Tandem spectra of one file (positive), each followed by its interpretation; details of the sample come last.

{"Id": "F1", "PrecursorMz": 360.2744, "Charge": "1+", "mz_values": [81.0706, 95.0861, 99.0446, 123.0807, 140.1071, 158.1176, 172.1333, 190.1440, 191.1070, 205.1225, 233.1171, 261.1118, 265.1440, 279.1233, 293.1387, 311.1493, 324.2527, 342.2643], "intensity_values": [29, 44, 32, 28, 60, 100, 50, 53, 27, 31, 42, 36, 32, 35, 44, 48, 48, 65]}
Ion C19H38NO5+, likely [M+H]+ of C19H37NO5; structure open. Confidence 0.88. tR 455 s.
Peaks:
  m/z 81.0706 C6H9+
  m/z 95.0861 C7H11+
  m/z 99.0446 C5H7O2+
  m/z 123.0807 C8H11O+
  m/z 140.1071 C8H14NO+
  m/z 158.1176 C8H16NO2+
  m/z 172.1333 C9H18NO2+
  m/z 190.1440 C9H20NO3+
  m/z 191.1070 C12H15O2+
  m/z 342.2643 C19H36NO4+ (H2O lost)

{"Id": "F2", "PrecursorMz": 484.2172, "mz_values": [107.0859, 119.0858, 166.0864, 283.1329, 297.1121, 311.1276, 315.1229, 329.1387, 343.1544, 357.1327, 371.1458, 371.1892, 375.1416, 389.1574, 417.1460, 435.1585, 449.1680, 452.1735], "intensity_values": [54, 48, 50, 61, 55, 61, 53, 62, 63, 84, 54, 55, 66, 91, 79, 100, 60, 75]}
Best ion formula, uncertain: C23H34NO10+. tR 455 s.

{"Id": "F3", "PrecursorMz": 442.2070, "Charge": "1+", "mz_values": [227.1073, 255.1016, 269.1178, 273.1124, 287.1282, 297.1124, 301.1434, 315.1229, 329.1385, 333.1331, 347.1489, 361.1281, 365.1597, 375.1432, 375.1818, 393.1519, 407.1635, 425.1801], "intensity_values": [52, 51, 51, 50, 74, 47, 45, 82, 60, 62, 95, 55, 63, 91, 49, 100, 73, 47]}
Ion C21H32NO9+, likely [M+NH4]+ of C21H28O9; structure open. Confidence 0.98. tR 456 s.
Peaks:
  m/z 227.1073 C15H15O2+
  m/z 297.1124 C18H17O4+
  m/z 301.1434 C18H21O4+
  m/z 315.1229 C18H19O5+
  m/z 329.1385 C19H21O5+
  m/z 347.1489 C19H23O6+ (C2H9NO3 lost)
  m/z 365.1597 C19H25O7+ (C2H7NO2 lost)

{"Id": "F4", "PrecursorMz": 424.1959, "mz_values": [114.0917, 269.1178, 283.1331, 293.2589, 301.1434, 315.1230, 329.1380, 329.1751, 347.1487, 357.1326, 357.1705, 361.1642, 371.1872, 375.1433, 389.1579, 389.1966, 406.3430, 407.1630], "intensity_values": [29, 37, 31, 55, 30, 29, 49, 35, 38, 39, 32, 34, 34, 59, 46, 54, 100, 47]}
Best ion formula, uncertain: C21H30NO8+. tR 456 s.

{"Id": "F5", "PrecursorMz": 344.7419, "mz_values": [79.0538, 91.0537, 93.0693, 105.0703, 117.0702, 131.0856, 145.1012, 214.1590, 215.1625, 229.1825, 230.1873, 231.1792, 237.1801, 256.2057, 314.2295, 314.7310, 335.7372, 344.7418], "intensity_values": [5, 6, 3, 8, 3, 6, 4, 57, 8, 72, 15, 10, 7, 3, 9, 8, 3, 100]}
Low-mass fragments fit 131.0856 C10H11+, 105.0703 C8H9+. Formula: undetermined. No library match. tR 456 s.

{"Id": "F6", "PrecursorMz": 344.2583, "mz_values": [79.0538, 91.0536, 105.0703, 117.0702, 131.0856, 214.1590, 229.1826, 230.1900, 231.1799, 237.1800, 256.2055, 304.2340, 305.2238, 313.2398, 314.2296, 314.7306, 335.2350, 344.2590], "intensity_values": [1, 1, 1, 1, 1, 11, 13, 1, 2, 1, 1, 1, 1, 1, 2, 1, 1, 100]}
Ion C22H34NO2+, likely [M+H]+ of C22H33NO2; structure open. This scan alone may not settle the call. Confidence 0.79. tR 457 s.
Peaks:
  m/z 79.0538 C6H7+
  m/z 91.0536 C7H7+
  m/z 105.0703 C8H9+
  m/z 117.0702 C9H9+
  m/z 131.0856 C10H11+
  m/z 214.1590 C15H20N+
  m/z 229.1826 C16H23N+•
  m/z 344.2590 precursor

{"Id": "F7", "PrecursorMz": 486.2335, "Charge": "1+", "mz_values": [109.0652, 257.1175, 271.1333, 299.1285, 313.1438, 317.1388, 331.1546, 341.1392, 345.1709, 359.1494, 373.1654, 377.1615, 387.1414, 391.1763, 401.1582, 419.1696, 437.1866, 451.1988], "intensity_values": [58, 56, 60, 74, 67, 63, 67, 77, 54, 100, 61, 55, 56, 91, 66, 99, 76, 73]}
Ion C23H36NO10+, likely [M+NH4]+ of C23H32O10; structure open. tR 458 s.

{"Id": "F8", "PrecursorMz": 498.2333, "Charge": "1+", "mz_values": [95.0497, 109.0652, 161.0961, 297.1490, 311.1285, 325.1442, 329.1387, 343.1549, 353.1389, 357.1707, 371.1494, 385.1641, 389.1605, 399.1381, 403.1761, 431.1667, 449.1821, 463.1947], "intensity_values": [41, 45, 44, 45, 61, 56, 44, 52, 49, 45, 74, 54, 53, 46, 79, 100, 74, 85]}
Ion C24H36NO10+, likely [M+NH4]+ of C24H32O10; structure open. Confidence 0.95. tR 459 s.
Peaks:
  m/z 95.0497 C6H7O+
  m/z 109.0652 C7H9O+
  m/z 161.0961 C11H13O+
  m/z 353.1389 C21H21O5+
  m/z 357.1707 C21H25O5+
  m/z 371.1494 C21H23O6+
  m/z 389.1605 C21H25O7+
  m/z 403.1761 C22H27O7+ (C2H9NO3 lost)
  m/z 449.1821 C23H29O9+ (CH7NO lost)

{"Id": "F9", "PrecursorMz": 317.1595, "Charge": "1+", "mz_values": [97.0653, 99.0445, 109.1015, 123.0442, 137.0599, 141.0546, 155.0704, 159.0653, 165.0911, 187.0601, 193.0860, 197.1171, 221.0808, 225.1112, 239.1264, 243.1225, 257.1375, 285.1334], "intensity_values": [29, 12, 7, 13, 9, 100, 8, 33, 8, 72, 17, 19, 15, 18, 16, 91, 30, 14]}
Ion C15H25O7+, likely [M+H]+ of C15H24O7; structure open. Confidence 0.89. tR 461 s.
Peaks:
  m/z 97.0653 C6H9O+
  m/z 99.0445 C5H7O2+
  m/z 109.1015 C8H13+
  m/z 123.0442 C7H7O2+
  m/z 137.0599 C8H9O2+
  m/z 141.0546 C7H9O3+
  m/z 155.0704 C8H11O3+
  m/z 159.0653 C7H11O4+
  m/z 165.0911 C10H13O2+
  m/z 187.0601 C8H11O5+
  m/z 197.1171 C11H17O3+
  m/z 221.0808 C12H13O4+ (C3H12O3 lost)
  m/z 243.1225 C12H19O5+ (C3H6O2 lost)
  m/z 285.1334 C14H21O6+ (CH4O lost)

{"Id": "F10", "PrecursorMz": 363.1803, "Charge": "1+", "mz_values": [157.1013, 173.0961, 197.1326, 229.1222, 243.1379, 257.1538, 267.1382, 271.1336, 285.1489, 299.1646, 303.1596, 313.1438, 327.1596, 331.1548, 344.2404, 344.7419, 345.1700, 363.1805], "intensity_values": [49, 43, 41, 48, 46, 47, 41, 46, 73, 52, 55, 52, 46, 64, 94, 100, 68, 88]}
Ion C20H27O6+, likely [M+H]+ of C20H26O6; structure open. Confidence 0.93. tR 466 s.
Peaks:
  m/z 157.1013 C12H13+
  m/z 173.0961 C12H13O+
  m/z 197.1326 C15H17+
  m/z 229.1222 C15H17O2+
  m/z 243.1379 C16H19O2+
  m/z 257.1538 C17H21O2+
  m/z 267.1382 C18H19O2+ (C2H8O4 lost)
  m/z 271.1336 C17H19O3+ (C3H8O3 lost)
  m/z 285.1489 C18H21O3+ (C2H6O3 lost)
  m/z 299.1646 C19H23O3+ (CH2O2 + H2O lost)
  m/z 303.1596 C18H23O4+ (C2H4O2 lost)
  m/z 313.1438 C19H21O4+ (CH6O2 lost)
  m/z 327.1596 C20H23O4+ (2 H2O lost)
  m/z 331.1548 C19H23O5+ (CH4O lost)
  m/z 345.1700 C20H25O5+ (H2O lost)
  m/z 363.1805 precursor

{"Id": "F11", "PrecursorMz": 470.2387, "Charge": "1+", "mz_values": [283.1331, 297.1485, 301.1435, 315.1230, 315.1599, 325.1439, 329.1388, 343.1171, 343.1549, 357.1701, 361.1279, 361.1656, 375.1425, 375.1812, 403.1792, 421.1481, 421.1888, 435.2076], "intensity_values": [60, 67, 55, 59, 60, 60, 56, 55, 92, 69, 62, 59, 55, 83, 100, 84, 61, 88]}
Ion C23H36NO9+, likely [M+NH4]+ of C23H32O9; structure open. tR 467 s.

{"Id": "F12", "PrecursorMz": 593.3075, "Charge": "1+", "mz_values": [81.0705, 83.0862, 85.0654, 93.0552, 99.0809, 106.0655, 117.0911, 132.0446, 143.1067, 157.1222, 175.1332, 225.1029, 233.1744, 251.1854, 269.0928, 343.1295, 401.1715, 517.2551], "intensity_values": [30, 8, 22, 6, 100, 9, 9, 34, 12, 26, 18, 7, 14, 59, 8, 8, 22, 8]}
Ion C30H45N2O10+, likely [M+H]+ of C30H44N2O10; structure open. Confidence 0.88. tR 467 s.
Peaks:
  m/z 81.0705 C6H9+
  m/z 83.0862 C6H11+
  m/z 85.0654 C5H9O+
  m/z 93.0552 C3H9O3+
  m/z 99.0809 C6H11O+
  m/z 106.0655 C7H8N+
  m/z 117.0911 C6H13O2+
  m/z 132.0446 C8H6NO+
  m/z 143.1067 C8H15O2+
  m/z 157.1222 C9H17O2+
  m/z 175.1332 C9H19O3+
  m/z 225.1029 C14H13N2O+
  m/z 251.1854 C12H27O5+
  m/z 269.0928 C15H13N2O3+
  m/z 343.1295 C18H19N2O5+
  m/z 401.1715 C21H25N2O6+
  m/z 517.2551 C27H37N2O8+ (C3H8O2 lost)

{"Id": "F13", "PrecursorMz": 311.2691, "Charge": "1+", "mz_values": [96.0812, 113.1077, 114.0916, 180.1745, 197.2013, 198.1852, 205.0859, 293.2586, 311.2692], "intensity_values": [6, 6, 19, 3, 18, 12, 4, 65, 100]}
Composition C18H35N2O2+; not identified further. tR 468 s.

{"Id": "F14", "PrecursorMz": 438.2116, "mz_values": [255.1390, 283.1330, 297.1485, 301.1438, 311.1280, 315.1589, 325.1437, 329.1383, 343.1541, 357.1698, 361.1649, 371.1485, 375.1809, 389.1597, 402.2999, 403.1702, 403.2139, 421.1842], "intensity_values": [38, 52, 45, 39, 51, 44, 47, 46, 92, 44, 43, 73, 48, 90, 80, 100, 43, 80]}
Ion C22H32NO8+, likely [M+NH4]+ of C22H28O8; structure open. Confidence 0.95. tR 468 s.
Peaks:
  m/z 255.1390 C17H19O2+
  m/z 297.1485 C19H21O3+
  m/z 301.1438 C18H21O4+
  m/z 311.1280 C19H19O4+
  m/z 325.1437 C20H21O4+
  m/z 329.1383 C19H21O5+
  m/z 343.1541 C20H23O5+ (C2H9NO3 lost)
  m/z 357.1698 C21H25O5+ (CH7NO3 lost)
  m/z 361.1649 C20H25O6+ (C2H7NO2 lost)
  m/z 375.1809 C21H27O6+ (CH5NO2 lost)
  m/z 389.1597 C21H25O7+ (CH7NO lost)

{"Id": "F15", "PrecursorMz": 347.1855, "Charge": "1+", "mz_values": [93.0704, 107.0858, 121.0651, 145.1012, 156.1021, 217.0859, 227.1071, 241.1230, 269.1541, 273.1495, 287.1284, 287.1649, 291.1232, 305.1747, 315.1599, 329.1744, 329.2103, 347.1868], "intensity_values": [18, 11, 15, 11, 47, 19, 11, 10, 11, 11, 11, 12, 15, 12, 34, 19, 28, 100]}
Composition C20H27O5+; not identified further. Confidence 1.00. tR 470 s.
Peaks:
  m/z 93.0704 C7H9+
  m/z 107.0858 C8H11+
  m/z 121.0651 C8H9O+
  m/z 217.0859 C13H13O3+
  m/z 227.1071 C15H15O2+
  m/z 241.1230 C16H17O2+
  m/z 269.1541 C18H21O2+ (C2H6O3 lost)
  m/z 273.1495 C17H21O3+ (C3H6O2 lost)
  m/z 287.1284 C17H19O4+ (C3H8O lost)
  m/z 287.1649 C18H23O3+ (C2H4O2 lost)
  m/z 291.1232 C16H19O5+ (C4H8 lost)
  m/z 305.1747 C18H25O4+ (C2H2O lost)
  m/z 315.1599 C19H23O4+ (CH4O lost)
  m/z 347.1868 precursor

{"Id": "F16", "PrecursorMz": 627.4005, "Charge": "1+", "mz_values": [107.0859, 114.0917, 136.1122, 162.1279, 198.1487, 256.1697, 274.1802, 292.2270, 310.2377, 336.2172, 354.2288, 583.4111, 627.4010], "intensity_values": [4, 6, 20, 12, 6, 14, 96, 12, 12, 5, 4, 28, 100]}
Ion C36H55N2O7+, likely [M+H]+ of C36H54N2O7; structure open. Confidence 0.87. tR 470 s.
Peaks:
  m/z 107.0859 C8H11+
  m/z 114.0917 C6H12NO+
  m/z 136.1122 C9H14N+
  m/z 162.1279 C11H16N+
  m/z 198.1487 C11H20NO2+
  m/z 256.1697 C17H22NO+
  m/z 274.1802 C17H24NO2+
  m/z 310.2377 C18H32NO3+
  m/z 336.2172 C19H30NO4+
  m/z 354.2288 C19H32NO5+
  m/z 583.4111 C35H55N2O5+ (CO2 lost)
  m/z 627.4010 precursor

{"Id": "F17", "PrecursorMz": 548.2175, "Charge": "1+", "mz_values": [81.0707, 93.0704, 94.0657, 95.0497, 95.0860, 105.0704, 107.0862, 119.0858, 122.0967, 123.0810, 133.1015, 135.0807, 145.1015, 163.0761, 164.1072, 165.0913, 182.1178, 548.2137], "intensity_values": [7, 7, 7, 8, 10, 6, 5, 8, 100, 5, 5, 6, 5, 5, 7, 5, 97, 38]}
Low-mass fragments fit 164.1072 C10H14NO+, 135.0807 C9H11O+, 133.1015 C10H13+, 122.0967 C8H12N+, 119.0858 C9H11+, 107.0862 C8H11+, 105.0704 C8H9+, 95.0860 C7H11+, 95.0497 C6H7O+, 94.0657 C6H8N+, 93.0704 C7H9+, 81.0707 C6H9+. Candidate ion formulas, none certain: C20H38NO16+ (score 0.47, explains 100%); C24H40NO9P2+ (score 0.42, explains 100%). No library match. tR 471 s.

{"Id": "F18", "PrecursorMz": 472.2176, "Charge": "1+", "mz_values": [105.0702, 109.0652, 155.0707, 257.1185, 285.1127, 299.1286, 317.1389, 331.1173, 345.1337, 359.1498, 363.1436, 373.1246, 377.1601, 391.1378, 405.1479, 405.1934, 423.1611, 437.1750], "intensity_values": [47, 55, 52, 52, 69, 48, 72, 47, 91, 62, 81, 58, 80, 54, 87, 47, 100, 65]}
Ion C22H34NO10+, likely [M+NH4]+ of C22H30O10; structure open. Confidence 0.94. tR 473 s.
Peaks:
  m/z 105.0702 C8H9+
  m/z 109.0652 C7H9O+
  m/z 155.0707 C8H11O3+
  m/z 257.1185 C16H17O3+
  m/z 345.1337 C19H21O6+
  m/z 359.1498 C20H23O6+
  m/z 377.1601 C20H25O7+ (C2H9NO3 lost)

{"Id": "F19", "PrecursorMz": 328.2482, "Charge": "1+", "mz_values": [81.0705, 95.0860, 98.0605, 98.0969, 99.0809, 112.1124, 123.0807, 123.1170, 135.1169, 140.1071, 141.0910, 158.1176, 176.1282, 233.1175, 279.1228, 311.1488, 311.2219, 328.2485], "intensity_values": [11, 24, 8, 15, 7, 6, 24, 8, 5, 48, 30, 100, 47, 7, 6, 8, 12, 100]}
Tentatively CC(C)CC1NC(=O)CCCCCCCC(C)OC(=O)CC1O or a related isomer (C18H33NO4, [M+H]+). Confidence 0.55. tR 474 s.
Peaks:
  m/z 81.0705 C6H9+
  m/z 95.0860 C7H11+
  m/z 98.0605 C5H8NO+
  m/z 98.0969 C6H12N+
  m/z 99.0809 C6H11O+
  m/z 112.1124 C7H14N+
  m/z 123.0807 C8H11O+
  m/z 123.1170 C9H15+
  m/z 135.1169 C10H15+
  m/z 140.1071 C8H14NO+
  m/z 141.0910 C8H13O2+
  m/z 158.1176 C8H16NO2+
  m/z 176.1282 C8H18NO3+
  m/z 311.2219 C18H31O4+ (NH3 lost)
  m/z 328.2485 precursor

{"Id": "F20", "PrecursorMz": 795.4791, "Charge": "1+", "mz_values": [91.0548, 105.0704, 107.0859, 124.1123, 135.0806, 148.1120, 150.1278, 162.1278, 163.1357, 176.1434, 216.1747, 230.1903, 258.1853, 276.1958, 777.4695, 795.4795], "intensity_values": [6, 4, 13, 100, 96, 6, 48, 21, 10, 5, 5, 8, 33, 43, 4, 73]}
Low-mass fragments fit 162.1278 C11H16N+, 150.1278 C10H16N+, 148.1120 C10H14N+, 135.0806 C9H11O+, 124.1123 C8H14N+, 107.0859 C8H11+, 91.0548 C7H7+. Formula: undetermined. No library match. tR 475 s.

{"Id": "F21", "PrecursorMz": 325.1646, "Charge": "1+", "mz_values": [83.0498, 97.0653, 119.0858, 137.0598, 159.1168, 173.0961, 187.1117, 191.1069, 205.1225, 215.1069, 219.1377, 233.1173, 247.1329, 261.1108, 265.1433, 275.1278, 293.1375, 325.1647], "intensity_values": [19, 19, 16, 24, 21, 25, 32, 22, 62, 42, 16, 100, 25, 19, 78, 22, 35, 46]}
Ion C17H25O6+, likely [M+H]+ of C17H24O6; structure open. Confidence 0.87. tR 477 s.
Peaks:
  m/z 83.0498 C5H7O+
  m/z 97.0653 C6H9O+
  m/z 119.0858 C9H11+
  m/z 137.0598 C8H9O2+
  m/z 159.1168 C12H15+
  m/z 173.0961 C12H13O+
  m/z 187.1117 C13H15O+
  m/z 191.1069 C12H15O2+
  m/z 205.1225 C13H17O2+
  m/z 215.1069 C14H15O2+
  m/z 219.1377 C14H19O2+
  m/z 233.1173 C14H17O3+ (C3H8O3 lost)
  m/z 247.1329 C15H19O3+ (C2H6O3 lost)
  m/z 275.1278 C16H19O4+ (CH6O2 lost)
  m/z 325.1647 precursor

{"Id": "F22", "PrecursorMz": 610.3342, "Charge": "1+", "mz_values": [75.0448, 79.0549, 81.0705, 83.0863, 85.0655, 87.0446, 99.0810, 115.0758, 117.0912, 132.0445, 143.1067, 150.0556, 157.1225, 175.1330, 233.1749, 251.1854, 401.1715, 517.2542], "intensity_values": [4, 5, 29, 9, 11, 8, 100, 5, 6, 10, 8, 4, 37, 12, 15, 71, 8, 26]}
Ion C30H48N3O10+, likely [M+NH4]+ of C30H44N2O10; structure open. Confidence 0.81. tR 478 s.
Peaks:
  m/z 75.0448 C3H7O2+
  m/z 79.0549 C6H7+
  m/z 81.0705 C6H9+
  m/z 83.0863 C6H11+
  m/z 85.0655 C5H9O+
  m/z 87.0446 C4H7O2+
  m/z 99.0810 C6H11O+
  m/z 115.0758 C6H11O2+
  m/z 117.0912 C6H13O2+
  m/z 132.0445 C8H6NO+
  m/z 143.1067 C8H15O2+
  m/z 150.0556 C8H8NO2+
  m/z 157.1225 C9H17O2+
  m/z 175.1330 C9H19O3+
  m/z 233.1749 C12H25O4+
  m/z 251.1854 C12H27O5+

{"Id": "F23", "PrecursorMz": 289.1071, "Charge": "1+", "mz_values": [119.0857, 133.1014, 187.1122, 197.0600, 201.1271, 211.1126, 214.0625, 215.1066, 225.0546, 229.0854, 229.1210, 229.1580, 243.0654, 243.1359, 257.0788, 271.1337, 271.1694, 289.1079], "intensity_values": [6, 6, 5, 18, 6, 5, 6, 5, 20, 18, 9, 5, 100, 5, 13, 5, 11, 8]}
Ion C16H17O5+, likely [M+H]+ of C16H16O5; structure open. Confidence 0.85. tR 484 s.
Peaks:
  m/z 119.0857 C9H11+
  m/z 133.1014 C10H13+
  m/z 187.1122 C13H15O+
  m/z 197.0600 C13H9O2+ (C3H8O3 lost)
  m/z 201.1271 C14H17O+ (C2O4 lost)
  m/z 211.1126 C15H15O+ (CH2O4 lost)
  m/z 215.1066 C14H15O2+ (C2H2O3 lost)
  m/z 225.0546 C14H9O3+ (C2H8O2 lost)
  m/z 243.0654 C14H11O4+ (C2H6O lost)
  m/z 289.1079 precursor

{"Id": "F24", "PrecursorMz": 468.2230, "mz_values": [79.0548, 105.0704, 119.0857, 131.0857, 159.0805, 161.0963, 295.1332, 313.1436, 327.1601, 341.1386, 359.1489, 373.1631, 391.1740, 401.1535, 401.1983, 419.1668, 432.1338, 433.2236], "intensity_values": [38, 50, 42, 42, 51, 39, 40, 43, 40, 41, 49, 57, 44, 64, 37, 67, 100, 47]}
Ion C23H34NO9+, likely [M+NH4]+ of C23H30O9; structure open. tR 485 s.

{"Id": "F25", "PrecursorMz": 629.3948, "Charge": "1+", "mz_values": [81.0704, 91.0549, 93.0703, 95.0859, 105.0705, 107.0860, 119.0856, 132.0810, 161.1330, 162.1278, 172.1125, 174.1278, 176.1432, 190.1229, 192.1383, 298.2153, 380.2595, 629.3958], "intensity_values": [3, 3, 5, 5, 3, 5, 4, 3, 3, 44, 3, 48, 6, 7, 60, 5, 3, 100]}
Low-mass fragments fit 174.1278 C12H16N+, 162.1278 C11H16N+, 161.1330 C12H17+, 119.0856 C9H11+, 107.0860 C8H11+, 95.0859 C7H11+, 93.0703 C7H9+, 91.0549 C7H7+. Candidate ion formulas, none certain: C39H53N2O5+ (score 0.44, explains 96%). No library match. tR 488 s.

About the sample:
Source given for the study: environmental samples
Instrument: Q Exactive
Study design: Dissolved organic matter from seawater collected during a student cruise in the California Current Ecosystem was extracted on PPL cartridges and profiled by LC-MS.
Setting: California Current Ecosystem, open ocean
Extract: solid-phase extraction, PPL cartridge
Material: seawater dissolved organic matter
Project: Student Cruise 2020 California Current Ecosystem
